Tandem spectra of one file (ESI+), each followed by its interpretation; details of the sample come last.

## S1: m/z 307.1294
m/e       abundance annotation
307.128   100       C15H19N2O5+ precursor
294.769   4
290.157   4
289.118   14        C15H17N2O4+
265.118   13        C13H17N2O4+
247.108   10        C13H15N2O3+
178.087   5         C10H12NO2+
Interpretation: Likely formula C15H18N2O5 ([M+H]+, ion C15H19N2O5+). tR 2.7 min.

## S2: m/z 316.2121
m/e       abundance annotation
316.211   21        C16H30NO5+ precursor
130.086   100       C6H12NO2+
112.076   35        C6H10NO+
101.060   6         C5H9O2+
84.081    25        C5H10N+
Interpretation: Likely formula C16H29NO5 ([M+H]+, ion C16H30NO5+). tR 2.8 min.

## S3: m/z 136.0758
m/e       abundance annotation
136.076   100       C8H10NO+ precursor
109.065   6         C7H9O+
107.085   21
97.922    6
95.049    7         C6H7O+
93.070    12        C7H9+
91.054    17        C7H7+
81.070    8         C6H9+
79.054    12        C6H7+
67.066    5
67.055    13        C5H7+
56.965    5
54.950    5
Interpretation: Composition C8H10NO+; not identified further. tR 2.8 min.

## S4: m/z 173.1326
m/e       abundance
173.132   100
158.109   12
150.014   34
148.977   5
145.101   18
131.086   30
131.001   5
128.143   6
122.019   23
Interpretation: Composition C13H17+; not identified further. tR 2.9 min.

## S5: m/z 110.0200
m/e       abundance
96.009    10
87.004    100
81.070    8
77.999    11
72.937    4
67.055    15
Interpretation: Probably not a sample metabolite as such: magnesium adduct ion, MgC2H4N3O+. A better scan would help confirm this. tR 2.9 min.

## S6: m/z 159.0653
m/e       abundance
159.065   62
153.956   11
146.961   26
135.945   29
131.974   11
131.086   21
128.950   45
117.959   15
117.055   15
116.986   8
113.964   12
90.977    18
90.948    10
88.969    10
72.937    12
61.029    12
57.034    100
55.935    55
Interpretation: Best ion formula, uncertain: C7H11O4+. May be an in-source fragment. tR 2.9 min.

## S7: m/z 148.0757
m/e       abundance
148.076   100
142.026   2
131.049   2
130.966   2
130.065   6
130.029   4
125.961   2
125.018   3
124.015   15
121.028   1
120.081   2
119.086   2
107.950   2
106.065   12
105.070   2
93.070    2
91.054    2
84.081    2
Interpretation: Composition C9H10NO+; not identified further. tR 2.9 min.

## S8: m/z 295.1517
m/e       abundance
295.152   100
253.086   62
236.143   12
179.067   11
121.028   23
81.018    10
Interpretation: Best ion formula, uncertain: C14H24NaO5+. A better scan would help confirm this. tR 2.9 min.

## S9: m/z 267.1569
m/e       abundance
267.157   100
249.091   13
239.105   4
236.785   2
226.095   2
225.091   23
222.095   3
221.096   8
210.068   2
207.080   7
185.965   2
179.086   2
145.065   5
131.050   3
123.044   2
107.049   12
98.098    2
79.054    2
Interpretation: Composition C13H24NaO4+; not identified further. This ion alone may not settle the call. tR 3.0 min.

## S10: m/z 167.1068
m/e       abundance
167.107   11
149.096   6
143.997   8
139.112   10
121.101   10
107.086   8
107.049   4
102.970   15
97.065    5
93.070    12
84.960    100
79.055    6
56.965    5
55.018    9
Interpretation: Composition C10H15O2+; not identified further. Some main peaks are unassigned, so the spectrum may be mixed. tR 3.0 min.

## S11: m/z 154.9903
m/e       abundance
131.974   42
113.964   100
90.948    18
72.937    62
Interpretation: Reads as inorganic or metal-containing ion. tR 3.1 min.

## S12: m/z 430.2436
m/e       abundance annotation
430.244   21        C21H36NO8+ precursor
217.127   6
216.123   100       C10H18NO4+
176.091   4         C7H14NO4+
159.065   32        C7H11O4+ from *CCOC(=O)CCC(=O)OC
123.117   25        C9H15+
115.039   12        C5H7O3+ from *C(=O)CCC(=O)OC
102.091   11        C5H12NO+
99.044    5         C5H7O2+
84.081    8         C5H10N+ tetrahydropyridinium (piperidine type)
81.070    10        C6H9+
Interpretation: [M+H]+ of C21H35NO8, probably COC(=O)CCC(=O)OCCN1C(C)(C)CC(OC(=O)CCC(=O)OC)CC1(C)C. Likely class: Carboxylic acids and derivatives. tR 3.1 min.
Possible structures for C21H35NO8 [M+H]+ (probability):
COC(=O)CCC(=O)OCCN1C(C)(C)CC(OC(=O)CCC(=O)OC)CC1(C)C (0.78)
other (0.22)

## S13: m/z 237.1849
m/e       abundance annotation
237.185   56        C15H25O2+ precursor
181.123   9         C11H17O2+
177.164   25        C13H21+
177.127   9         C12H17O+
163.111   11        C11H15O+
137.133   13        C10H17+
135.117   9         C10H15+
123.117   24        C9H15+
123.081   6         C8H11O+
121.101   44        C9H13+
109.101   66        C8H13+
107.085   17        C8H11+
97.101    9         C7H13+
95.086    100       C7H11+
83.086    16        C6H11+
81.070    29        C6H9+
67.055    7         C5H7+
55.055    9         C4H7+
Interpretation: Likely formula C15H24O2 ([M+H]+, ion C15H25O2+). tR 3.1 min.

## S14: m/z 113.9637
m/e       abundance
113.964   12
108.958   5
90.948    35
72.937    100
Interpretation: Probably not a sample metabolite as such: iron adduct ion, FeC2H4NO+. tR 3.1 min.

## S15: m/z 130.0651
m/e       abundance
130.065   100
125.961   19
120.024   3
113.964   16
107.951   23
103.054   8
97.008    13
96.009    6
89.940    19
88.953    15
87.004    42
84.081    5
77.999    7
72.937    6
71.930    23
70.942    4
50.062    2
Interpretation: Composition C9H8N+; not identified further. This ion alone may not settle the call. Some main peaks are unassigned, so the spectrum may be mixed. tR 3.1 min.

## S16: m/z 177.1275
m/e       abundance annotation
177.127   100       C12H17O+ precursor
159.117   29        C12H15+
149.133   9         C11H17+
142.028   41
135.080   18        C9H11O+
133.101   15        C10H13+
133.023   21
131.085   14        C10H11+
130.065   12
121.101   11        C9H13+
121.065   10        C8H9O+
119.086   10        C9H11+
119.025   10
107.086   23        C8H11+
95.049    11        C6H7O+
93.070    13        C7H9+
81.070    10        C6H9+
56.965    12
Interpretation: Composition C12H17O+; not identified further. tR 3.2 min.

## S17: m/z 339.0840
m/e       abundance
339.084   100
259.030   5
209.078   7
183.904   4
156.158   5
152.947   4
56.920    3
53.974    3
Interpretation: Best ion formula, uncertain: C17H16NaO6+. A better scan would help confirm this. tR 3.2 min.

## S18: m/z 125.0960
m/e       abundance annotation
125.096   100       C8H13O+ precursor
107.086   21        C8H11+
102.970   7
97.101    44        C7H13+
96.081    7
84.960    35
83.086    11        C6H11+
83.049    11        C5H7O+
81.070    45        C6H9+
79.054    28        C6H7+
69.070    24        C5H9+
69.034    7         C4H5O+
67.055    18        C5H7+
56.965    11
55.055    91        C4H7+
55.018    15        C3H3O+
Interpretation: Likely formula C8H12O ([M+H]+, ion C8H13O+). tR 3.2 min.

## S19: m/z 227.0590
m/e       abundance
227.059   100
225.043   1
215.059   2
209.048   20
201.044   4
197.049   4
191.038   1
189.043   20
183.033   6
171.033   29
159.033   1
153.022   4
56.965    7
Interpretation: Reads as metal adduct ion. tR 3.2 min.

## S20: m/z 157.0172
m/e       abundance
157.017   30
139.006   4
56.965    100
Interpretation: Reads as inorganic or metal-containing ion. tR 3.2 min.

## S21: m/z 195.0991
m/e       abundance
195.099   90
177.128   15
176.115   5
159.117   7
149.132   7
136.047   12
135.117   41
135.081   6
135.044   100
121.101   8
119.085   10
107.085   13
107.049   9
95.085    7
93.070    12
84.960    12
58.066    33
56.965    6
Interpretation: Best ion formula, uncertain: C9H16NaO3+. This spectrum alone may not be enough to confirm it. tR 3.2 min.

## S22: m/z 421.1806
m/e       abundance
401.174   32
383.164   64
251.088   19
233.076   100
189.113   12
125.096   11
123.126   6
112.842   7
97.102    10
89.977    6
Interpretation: Losses from the precursor: HF to 401.174. By mass alone: 125.096 C8H13O+, 97.102 C7H13+. No confident formula. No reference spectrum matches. tR 3.2 min.

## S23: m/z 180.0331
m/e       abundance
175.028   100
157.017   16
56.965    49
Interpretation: Probably not a sample metabolite as such: calcium adduct ion, CaC7H10NO2+. tR 3.2 min.

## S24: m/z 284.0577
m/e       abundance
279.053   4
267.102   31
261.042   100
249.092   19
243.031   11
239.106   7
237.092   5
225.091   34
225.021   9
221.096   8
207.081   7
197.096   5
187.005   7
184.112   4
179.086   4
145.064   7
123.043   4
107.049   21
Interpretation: By mass alone: 145.064 C10H9O+, 107.049 C7H7O+. No confident formula. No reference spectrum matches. tR 3.2 min.

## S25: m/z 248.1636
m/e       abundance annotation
248.164   100       C15H22NO2+ precursor
221.096   7
206.134   8
195.869   5
179.142   5         C12H19O+
134.096   14        C9H12N+
124.087   9
107.131   5
Interpretation: Composition C15H22NO2+; not identified further. A better scan would help confirm this. tR 3.3 min.

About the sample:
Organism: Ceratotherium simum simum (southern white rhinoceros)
Mass spectrometer: Q Exactive
Material: feces
Sex: female
Setting: zoo
Health: healthy
Method: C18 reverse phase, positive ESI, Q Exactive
Extract: methanol-water (1:1)
Latitude and longitude as deposited: 32.88 N, 117.23 W
Data set: SD Zoo - Rhino fecal samples 2019
Keywords: Rhino, fecal
Repository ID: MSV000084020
